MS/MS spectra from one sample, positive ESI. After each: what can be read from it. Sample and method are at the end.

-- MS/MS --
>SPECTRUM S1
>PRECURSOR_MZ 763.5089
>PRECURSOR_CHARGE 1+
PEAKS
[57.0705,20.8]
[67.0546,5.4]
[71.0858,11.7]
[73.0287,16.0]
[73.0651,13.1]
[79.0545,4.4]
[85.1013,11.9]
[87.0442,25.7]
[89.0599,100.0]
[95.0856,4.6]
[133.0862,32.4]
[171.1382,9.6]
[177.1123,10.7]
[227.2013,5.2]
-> Low-mass fragments fit 171.1382 C10H19O2+, 89.0599 C4H9O2+, 87.0442 C4H7O2+, 85.1013 C6H13+, 73.0651 C4H9O+, 73.0287 C3H5O2+, 71.0858 C5H11+, 67.0546 C5H7+. Often a marker: 89.0599 (polyethylene glycol unit); isomers are possible. It comes off at 448 s.

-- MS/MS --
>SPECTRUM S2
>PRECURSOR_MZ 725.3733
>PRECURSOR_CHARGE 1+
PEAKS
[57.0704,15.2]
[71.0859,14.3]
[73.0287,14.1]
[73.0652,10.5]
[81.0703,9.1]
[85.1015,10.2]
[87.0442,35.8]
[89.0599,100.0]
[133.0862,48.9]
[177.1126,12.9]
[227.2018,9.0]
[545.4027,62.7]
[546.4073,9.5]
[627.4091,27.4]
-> Low-mass fragments fit 89.0599 C4H9O2+, 87.0442 C4H7O2+, 85.1015 C6H13+, 81.0703 C6H9+, 73.0652 C4H9O+, 73.0287 C3H5O2+, 71.0859 C5H11+, 57.0704 C4H9+. Often a marker: 89.0599 (polyethylene glycol unit); isomers are possible. It comes off at 451 s.

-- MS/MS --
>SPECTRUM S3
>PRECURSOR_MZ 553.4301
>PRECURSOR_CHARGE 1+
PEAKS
[55.0547,6.0] = C4H7+
[57.0704,27.9] = C4H9+
[71.0858,24.7] = C5H11+
[73.0287,17.3] = C3H5O2+
[73.0651,7.0] = C4H9O+
[85.1014,20.7] = C6H13+
[87.0442,15.3] = C4H7O2+
[89.0598,85.4] = C4H9O2+
[117.0912,5.4] = C6H13O2+
[133.0861,36.2]
[177.1125,9.4]
[227.2009,100.0] = C14H27O2+
[253.2164,6.5] = C16H29O2+
[255.2323,10.2] = C16H31O2+
-> Ion formula probably C29H61O9+. It comes off at 436 s.

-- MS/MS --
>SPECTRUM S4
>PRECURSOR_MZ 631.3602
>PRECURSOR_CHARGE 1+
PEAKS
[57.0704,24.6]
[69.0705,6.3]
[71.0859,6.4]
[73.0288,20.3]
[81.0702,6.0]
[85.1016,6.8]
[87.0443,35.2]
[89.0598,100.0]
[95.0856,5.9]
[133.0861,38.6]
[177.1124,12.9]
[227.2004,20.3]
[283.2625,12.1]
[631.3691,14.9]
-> Low-mass fragments fit 95.0856 C7H11+, 89.0598 C4H9O2+, 87.0443 C4H7O2+, 85.1016 C6H13+, 81.0702 C6H9+, 73.0288 C3H5O2+, 71.0859 C5H11+, 57.0704 C4H9+. Often a marker: 89.0598 (polyethylene glycol unit); isomers are possible. It comes off at 450 s.

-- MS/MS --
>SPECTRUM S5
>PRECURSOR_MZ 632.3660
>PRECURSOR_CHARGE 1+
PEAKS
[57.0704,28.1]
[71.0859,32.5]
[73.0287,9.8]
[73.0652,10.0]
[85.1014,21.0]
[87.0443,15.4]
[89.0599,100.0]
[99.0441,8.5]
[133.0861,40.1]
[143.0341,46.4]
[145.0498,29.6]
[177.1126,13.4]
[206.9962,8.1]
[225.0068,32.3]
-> Low-mass fragments fit 145.0498 C6H9O4+, 143.0341 C6H7O4+, 99.0441 C5H7O2+, 89.0599 C4H9O2+, 87.0443 C4H7O2+, 85.1014 C6H13+, 73.0652 C4H9O+, 73.0287 C3H5O2+, 71.0859 C5H11+, 57.0704 C4H9+. Often a marker: 89.0599 (polyethylene glycol unit); isomers are possible. It comes off at 446 s.

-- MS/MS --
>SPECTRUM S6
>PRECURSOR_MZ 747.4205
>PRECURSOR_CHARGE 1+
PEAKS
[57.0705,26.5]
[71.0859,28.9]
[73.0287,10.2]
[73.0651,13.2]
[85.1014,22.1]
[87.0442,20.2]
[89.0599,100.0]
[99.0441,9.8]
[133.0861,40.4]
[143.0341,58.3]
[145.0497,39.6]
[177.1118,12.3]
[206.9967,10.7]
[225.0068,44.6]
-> Low-mass fragments fit 145.0497 C6H9O4+, 143.0341 C6H7O4+, 99.0441 C5H7O2+, 89.0599 C4H9O2+, 87.0442 C4H7O2+, 85.1014 C6H13+, 73.0651 C4H9O+, 73.0287 C3H5O2+, 71.0859 C5H11+. Often a marker: 89.0599 (polyethylene glycol unit); isomers are possible. It comes off at 452 s.

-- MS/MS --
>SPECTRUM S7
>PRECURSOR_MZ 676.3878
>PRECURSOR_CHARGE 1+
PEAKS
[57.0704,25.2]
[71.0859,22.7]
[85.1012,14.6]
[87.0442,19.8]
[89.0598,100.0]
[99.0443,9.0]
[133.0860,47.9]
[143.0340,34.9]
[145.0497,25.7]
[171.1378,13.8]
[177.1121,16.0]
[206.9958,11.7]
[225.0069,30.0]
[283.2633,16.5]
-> Low-mass fragments fit 171.1378 C10H19O2+, 145.0497 C6H9O4+, 143.0340 C6H7O4+, 99.0443 C5H7O2+, 89.0598 C4H9O2+, 87.0442 C4H7O2+, 85.1012 C6H13+, 71.0859 C5H11+, 57.0704 C4H9+. Often a marker: 89.0598 (polyethylene glycol unit); isomers are possible. It comes off at 449 s.

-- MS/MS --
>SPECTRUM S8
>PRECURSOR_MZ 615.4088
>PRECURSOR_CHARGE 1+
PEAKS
[57.0703,11.1] = C4H9+
[71.0859,8.9] = C5H11+
[73.0287,8.7] = C3H5O2+
[81.0702,4.5] = C6H9+
[85.1014,4.8] = C6H13+
[87.0442,23.5] = C4H7O2+
[89.0598,48.7] = C4H9O2+
[133.0861,19.9]
[177.1120,6.3]
[227.2007,36.4] = C14H27O2+
[228.2047,11.9]
[229.2073,5.5]
[430.2737,7.4]
[615.4102,100.0] = C31H60NaO10+ (precursor)
-> Ion formula probably C31H60NaO10+. It comes off at 440 s.

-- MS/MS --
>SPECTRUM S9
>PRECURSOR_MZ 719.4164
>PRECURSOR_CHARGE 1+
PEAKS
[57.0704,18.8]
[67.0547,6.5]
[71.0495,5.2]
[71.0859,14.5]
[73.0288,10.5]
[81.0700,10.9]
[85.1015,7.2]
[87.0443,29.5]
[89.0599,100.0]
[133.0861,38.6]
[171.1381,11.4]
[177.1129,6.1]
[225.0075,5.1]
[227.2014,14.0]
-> Low-mass fragments fit 171.1381 C10H19O2+, 89.0599 C4H9O2+, 87.0443 C4H7O2+, 85.1015 C6H13+, 81.0700 C6H9+, 73.0288 C3H5O2+, 71.0859 C5H11+, 71.0495 C4H7O+, 67.0547 C5H7+, 57.0704 C4H9+. Often a marker: 89.0599 (polyethylene glycol unit); isomers are possible. Tentative formulas, best first: C43H59O9+ (90% of fragment height). It comes off at 448 s.

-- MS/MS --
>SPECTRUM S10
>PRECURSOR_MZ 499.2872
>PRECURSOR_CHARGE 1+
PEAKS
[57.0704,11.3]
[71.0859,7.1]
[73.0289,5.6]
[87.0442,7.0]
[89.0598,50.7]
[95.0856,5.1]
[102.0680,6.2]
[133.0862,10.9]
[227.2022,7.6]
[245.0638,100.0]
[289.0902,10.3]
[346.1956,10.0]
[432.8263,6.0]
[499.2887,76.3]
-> Low-mass fragments fit 95.0856 C7H11+, 89.0598 C4H9O2+, 87.0442 C4H7O2+, 73.0289 C3H5O2+, 71.0859 C5H11+. Often a marker: 89.0598 (polyethylene glycol unit); isomers are possible. Tentative formulas, best first: C24H44NaO9+ (75% of fragment height). It comes off at 450 s.

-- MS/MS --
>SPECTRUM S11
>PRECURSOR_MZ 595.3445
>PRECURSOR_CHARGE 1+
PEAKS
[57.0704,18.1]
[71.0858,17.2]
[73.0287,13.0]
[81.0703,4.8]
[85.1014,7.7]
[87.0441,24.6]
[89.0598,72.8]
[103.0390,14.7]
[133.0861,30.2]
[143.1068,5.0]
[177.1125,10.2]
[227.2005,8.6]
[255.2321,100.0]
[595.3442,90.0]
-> Low-mass fragments fit 103.0390 C4H7O3+, 89.0598 C4H9O2+, 87.0441 C4H7O2+, 85.1014 C6H13+, 73.0287 C3H5O2+, 71.0858 C5H11+, 57.0704 C4H9+. Often a marker: 89.0598 (polyethylene glycol unit); isomers are possible. Tentative formulas, best first: C30H52NaO10+ (97% of fragment height). It comes off at 450 s.

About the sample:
Organism: Homo sapiens
Acquired on: Q Exactive
Study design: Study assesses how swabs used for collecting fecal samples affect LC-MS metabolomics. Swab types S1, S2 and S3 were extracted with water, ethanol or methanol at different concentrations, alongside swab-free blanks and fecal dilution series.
Run details: extract: 100% water; method: C18 RP-UHPLC Q Exactive positive; swab type: S1; material: feces
Title: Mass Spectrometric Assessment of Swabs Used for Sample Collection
